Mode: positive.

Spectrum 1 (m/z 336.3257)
strong (>30%): 95.0856 [C7H11+] 109.1013 [C8H13+] 301.2892 [C22H37+] 319.2996 [C22H39O+] 336.3243 [C22H42NO+ precursor]
medium (5-30%): 97.1013 [C7H13+] 121.1013 [C9H13+] 123.1169 [C9H15+] 135.1169 [C10H15+] 137.1325 [C10H17+]
Call: Tentatively the lipid FA 22:2 amide (C22H41NO, [M+H]+). (p = 0.81). RT = 18.7 min

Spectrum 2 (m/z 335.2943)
strong (>30%): 335.2938 [C22H39O2+ precursor]
medium (5-30%): 95.0855 [C7H11+] 109.1011 [C8H13+] 123.1167 [C9H15+] 137.1323 [C10H17+] 161.1324 [C12H17+] 317.2834 [C22H37O+]
weak (<5%): 121.1011 [C9H13+] 135.1166 [C10H15+] 141.1273 [C9H17O+]
Call: C22H39O2+; most likely C22H38O2 as [M+H]+. No structure assigned. Class: Fatty Acyls. (p = 0.85). RT = 18.7 min

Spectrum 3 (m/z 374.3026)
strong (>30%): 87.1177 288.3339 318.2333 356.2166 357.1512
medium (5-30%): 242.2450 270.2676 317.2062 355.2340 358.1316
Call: Ion formula probably C22H41NNaO2+. This ion alone may not settle the call. RT = 18.8 min

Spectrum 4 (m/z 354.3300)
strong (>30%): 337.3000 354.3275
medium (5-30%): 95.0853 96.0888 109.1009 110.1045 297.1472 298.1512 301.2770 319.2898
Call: By mass alone: 109.1009 C8H13+, 95.0853 C7H11+. RT = 18.8 min

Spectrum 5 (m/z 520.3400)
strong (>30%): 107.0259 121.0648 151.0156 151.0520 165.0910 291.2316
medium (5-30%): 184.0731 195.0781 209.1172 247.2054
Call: Candidate ion formulas, none certain: C26H51NO7P+ 0.54. The first would be C26H50NO7P as [M+H]+. If C26H51NO7P+: fragment formulas: 291.2316 C19H31O2+, 247.2054 C17H27O+, 209.1172 C12H17O3+, 195.0781 C7H16O4P+, 184.0731 C5H15NO4P+, 165.0910 C10H13O2+, 151.0520 C5H12O3P+, 151.0156 C4H8O4P+, 121.0648 C8H9O+. RT = 18.8 min

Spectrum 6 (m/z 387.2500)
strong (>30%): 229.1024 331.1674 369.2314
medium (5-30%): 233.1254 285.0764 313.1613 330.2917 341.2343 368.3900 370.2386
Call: Ion formula probably C22H36NaO4+. This scan alone may not settle the call. Much of the strong signal is not assigned to this ion. RT = 18.9 min

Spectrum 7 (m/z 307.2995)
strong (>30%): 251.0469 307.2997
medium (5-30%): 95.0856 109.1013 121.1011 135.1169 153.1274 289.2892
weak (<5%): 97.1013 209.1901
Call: By mass alone: 153.1274 C10H17O+, 135.1169 C10H15+, 121.1011 C9H13+, 109.1013 C8H13+, 95.0856 C7H11+. RT = 18.9 min

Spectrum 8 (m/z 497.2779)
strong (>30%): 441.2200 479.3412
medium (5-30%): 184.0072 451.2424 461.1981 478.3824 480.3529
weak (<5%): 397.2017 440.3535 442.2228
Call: The ion is C28H43NaO4P+. This ion alone may not settle the call. RT = 19.2 min

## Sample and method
Sample origin: Homo sapiens
MS platform: LTQ Orbitrap Velos
Preparation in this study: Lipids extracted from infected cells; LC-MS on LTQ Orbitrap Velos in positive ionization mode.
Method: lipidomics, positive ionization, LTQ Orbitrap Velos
Dose: MOI 5
Treatment: icSARS-CoV delta ORF6 mutant infection
Strain: 2B4
Time: 48 h post-infection
Material: cells
Dataset: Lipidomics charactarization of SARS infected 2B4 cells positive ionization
Tags: proteomics
Accession: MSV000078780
